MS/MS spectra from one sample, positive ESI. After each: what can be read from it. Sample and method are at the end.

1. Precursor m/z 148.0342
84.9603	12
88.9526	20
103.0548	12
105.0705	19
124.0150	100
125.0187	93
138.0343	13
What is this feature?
Small ions: 103.0548 C8H7+. Retention time: 316 s.

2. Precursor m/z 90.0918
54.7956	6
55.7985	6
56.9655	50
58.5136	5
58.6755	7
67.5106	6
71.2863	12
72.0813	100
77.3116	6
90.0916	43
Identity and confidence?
Tentatively Dimethylethanolamine, CN(C)CCO or a related isomer (C4H11NO, [M+H]+). Class: Organonitrogen compounds. Confidence 0.51. Retention time: 749 s.
Peak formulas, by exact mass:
  90.0916: precursor
  72.0813: C4H10N+
Ranked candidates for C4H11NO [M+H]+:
  49% Dimethylethanolamine, CN(C)CCO
  51% none of these

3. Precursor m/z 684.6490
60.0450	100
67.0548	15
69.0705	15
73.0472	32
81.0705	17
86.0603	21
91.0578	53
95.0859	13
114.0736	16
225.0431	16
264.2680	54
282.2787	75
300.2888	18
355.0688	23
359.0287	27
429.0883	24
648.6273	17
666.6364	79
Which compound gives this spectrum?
Likely formula C42H85NO5 ([M+H]+, ion C42H86NO5+). Confidence 0.98. Retention time: 722 s.
Peak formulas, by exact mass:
  648.6273: C42H82NO3+
  300.2888: C18H38NO2+
  282.2787: C18H36NO+
  264.2680: C18H34N+
  95.0859: C7H11+
  86.0603: C4H8NO+
  81.0705: C6H9+
  69.0705: C5H9+
  67.0548: C5H7+
  60.0450: C2H6NO+

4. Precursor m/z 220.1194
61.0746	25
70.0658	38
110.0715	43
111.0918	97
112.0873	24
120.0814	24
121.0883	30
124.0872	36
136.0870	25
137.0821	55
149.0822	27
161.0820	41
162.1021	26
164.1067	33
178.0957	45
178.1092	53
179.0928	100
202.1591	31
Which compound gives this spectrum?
Tentative composition C10H14N5O+. Confidence 0.88. Retention time: 723 s.
Peak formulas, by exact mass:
  179.0928: C8H11N4O+
  178.1092: C8H12N5+
  162.1021: C9H12N3+
  161.0820: C8H9N4+
  149.0822: C7H9N4+
  137.0821: C6H9N4+
  136.0870: C7H10N3+
  124.0872: C6H10N3+
  121.0883: C8H11N+•
  120.0814: C8H10N+
  112.0873: C5H10N3+
  111.0918: C6H11N2+
  110.0715: C5H8N3+
  70.0658: C4H8N+

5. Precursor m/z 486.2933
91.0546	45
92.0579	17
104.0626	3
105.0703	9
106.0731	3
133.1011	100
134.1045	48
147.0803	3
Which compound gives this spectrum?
Small ions: 133.1011 C10H13+, 105.0703 C8H9+, 91.0546 C7H7+. Retention time: 466 s.

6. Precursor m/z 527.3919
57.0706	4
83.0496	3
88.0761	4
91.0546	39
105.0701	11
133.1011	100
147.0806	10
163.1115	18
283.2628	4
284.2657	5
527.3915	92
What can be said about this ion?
Likely formula C28H56O7 ([M+Na]+, ion C28H56NaO7+). Confidence 0.81. Retention time: 539 s.
Peak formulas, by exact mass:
  527.3915: precursor
  283.2628: C18H35O2+
  163.1115: C11H15O+
  147.0806: C10H11O+
  133.1011: C10H13+
  105.0701: C8H9+
  91.0546: C7H7+
  57.0706: C4H9+
Ranked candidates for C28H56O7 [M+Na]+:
  19% CCCCCCCCCCCCCCCCCC(=O)OCCOCCOCCOCCOCCO
  9% CCCCCCCCCCCCCCCC(=O)OCCOCCOCCOCCOCCOCC
  72% none of these

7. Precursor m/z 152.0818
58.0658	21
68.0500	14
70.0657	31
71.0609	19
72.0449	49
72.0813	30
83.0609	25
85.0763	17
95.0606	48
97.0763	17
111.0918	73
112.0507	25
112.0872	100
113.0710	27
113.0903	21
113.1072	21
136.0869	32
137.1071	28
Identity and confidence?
Tentative composition C7H10N3O+. Confidence 0.82. Retention time: 615 s.
Peak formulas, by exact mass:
  113.0710: C5H9N2O+
  112.0507: C4H6N3O+
  97.0763: C5H9N2+
  95.0606: C5H7N2+
  85.0763: C4H9N2+
  83.0609: C4H7N2+
  72.0449: C3H6NO+
  71.0609: C3H7N2+
  70.0657: C4H8N+
  68.0500: C4H6N+
  58.0658: C3H8N+

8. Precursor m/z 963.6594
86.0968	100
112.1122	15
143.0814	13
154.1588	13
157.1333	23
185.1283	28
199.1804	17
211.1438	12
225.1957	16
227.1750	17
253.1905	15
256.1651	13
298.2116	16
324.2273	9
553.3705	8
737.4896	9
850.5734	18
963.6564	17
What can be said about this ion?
Small ions: 154.1588 C10H20N+, 143.0814 C6H11N2O2+, 112.1122 C7H14N+, 86.0968 C5H12N+. Retention time: 396 s.

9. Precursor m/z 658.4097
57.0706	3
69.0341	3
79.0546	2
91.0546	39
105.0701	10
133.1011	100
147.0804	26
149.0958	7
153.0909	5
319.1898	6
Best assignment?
Candidate ion formulas, none certain: C41H56NO6+ (88% of fragment height). Small ions: 133.1011 C10H13+, 105.0701 C8H9+, 91.0546 C7H7+. Retention time: 571 s.

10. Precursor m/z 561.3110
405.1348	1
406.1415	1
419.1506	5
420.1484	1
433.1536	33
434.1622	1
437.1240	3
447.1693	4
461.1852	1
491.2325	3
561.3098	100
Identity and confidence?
Tentatively CCCCCN(CCCCC)c1ccc2c(c1)Oc1cc(C)c(Nc3ccccc3)cc1C21OC(=O)c2ccccc21 (C37H40N2O3, [M+H]+). Class: Benzopyrans. Confidence 0.67. Retention time: 506 s.
Peak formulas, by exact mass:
  561.3098: precursor
  491.2325: C32H31N2O3+
  447.1693: C29H23N2O3+
  433.1536: C28H21N2O3+
  419.1506: C28H21NO3+•
Ranked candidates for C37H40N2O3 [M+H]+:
  67% CCCCCN(CCCCC)c1ccc2c(c1)Oc1cc(C)c(Nc3ccccc3)cc1C21OC(=O)c2ccccc21
  4% CCCCCN(CCCCC)c1ccc2c(c1)Oc1cc(Nc3ccccc3)c(C)cc1C21OC(=O)c2ccccc21
  4% Cc1cc2c(cc1Nc1ccccc1)C1(OC(=O)c3ccccc31)c1ccc(N(CCC(C)C)CCC(C)C)cc1O2
  25% none of these

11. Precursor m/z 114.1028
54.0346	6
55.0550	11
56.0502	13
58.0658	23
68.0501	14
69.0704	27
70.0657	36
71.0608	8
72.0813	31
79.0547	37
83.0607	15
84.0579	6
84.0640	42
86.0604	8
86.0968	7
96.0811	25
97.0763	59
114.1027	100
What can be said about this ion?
Tentative composition C5H12N3+. Confidence 0.78. Retention time: 685 s.
Peak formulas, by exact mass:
  114.1027: precursor
  97.0763: C5H9N2+
  83.0607: C4H7N2+
  72.0813: C4H10N+
  71.0608: C3H7N2+
  70.0657: C4H8N+
  68.0501: C4H6N+
  58.0658: C3H8N+
  56.0502: C3H6N+
  55.0550: C4H7+
  54.0346: C3H4N+

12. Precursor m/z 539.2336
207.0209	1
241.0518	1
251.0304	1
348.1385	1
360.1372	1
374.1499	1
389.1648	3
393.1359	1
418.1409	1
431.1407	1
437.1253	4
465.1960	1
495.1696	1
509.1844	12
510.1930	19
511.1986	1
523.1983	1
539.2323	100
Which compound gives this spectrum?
Likely formula C36H30N2O3 ([M+H]+, ion C36H31N2O3+). Confidence 0.91. Retention time: 491 s.
Peak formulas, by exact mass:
  539.2323: precursor
  510.1930: C34H26N2O3+•
  509.1844: C34H25N2O3+
  465.1960: C33H25N2O+
  431.1407: C28H19N2O3+
  389.1648: C27H21N2O+
  360.1372: C26H18NO+
  348.1385: C25H18NO+
Ranked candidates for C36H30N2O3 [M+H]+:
  24% CCN(c1ccc(C)cc1)c1ccc2c(c1)Oc1cc(C)c(Nc3ccccc3)cc1C21OC(=O)c2ccccc21
  18% CCN(c1ccc2c(c1)Oc1cc(C)c(Nc3ccccc3)cc1C21OC(=O)c2ccccc21)c1ccccc1C
  4% CCN(c1ccccc1)c1ccc2c(c1)Oc1cc(C)c(Nc3ccc(C)cc3)cc1C21OC(=O)c2ccccc21
  54% none of these

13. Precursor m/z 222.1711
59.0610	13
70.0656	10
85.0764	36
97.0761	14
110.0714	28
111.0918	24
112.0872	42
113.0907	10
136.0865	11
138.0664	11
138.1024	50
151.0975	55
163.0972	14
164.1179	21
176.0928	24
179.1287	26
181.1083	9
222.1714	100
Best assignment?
Tentative composition C11H20N5+. The call may need more than this one scan. Confidence 0.81. Retention time: 608 s.
Peak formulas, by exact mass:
  222.1714: precursor
  179.1287: C9H15N4+
  164.1179: C9H14N3+
  163.0972: C8H11N4+
  151.0975: C7H11N4+
  138.1024: C7H12N3+
  136.0865: C7H10N3+
  112.0872: C5H10N3+
  111.0918: C6H11N2+
  110.0714: C5H8N3+
  97.0761: C5H9N2+
  85.0764: C4H9N2+
  70.0656: C4H8N+
  59.0610: C2H7N2+

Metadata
MS platform: Q Exactive Plus
Study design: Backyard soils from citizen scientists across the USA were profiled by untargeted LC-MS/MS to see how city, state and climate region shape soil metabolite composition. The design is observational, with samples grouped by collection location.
This injection: material: backyard soil; setting: city: Newalla; method: C18 reverse phase, positive mode, Q Exactive Plus; extract: methanol/dichloromethane/ethyl acetate/acetonitrile 1:1:1:1; state: OK
Data set: Universtiy of Oklahoma USA soils 2019
Repository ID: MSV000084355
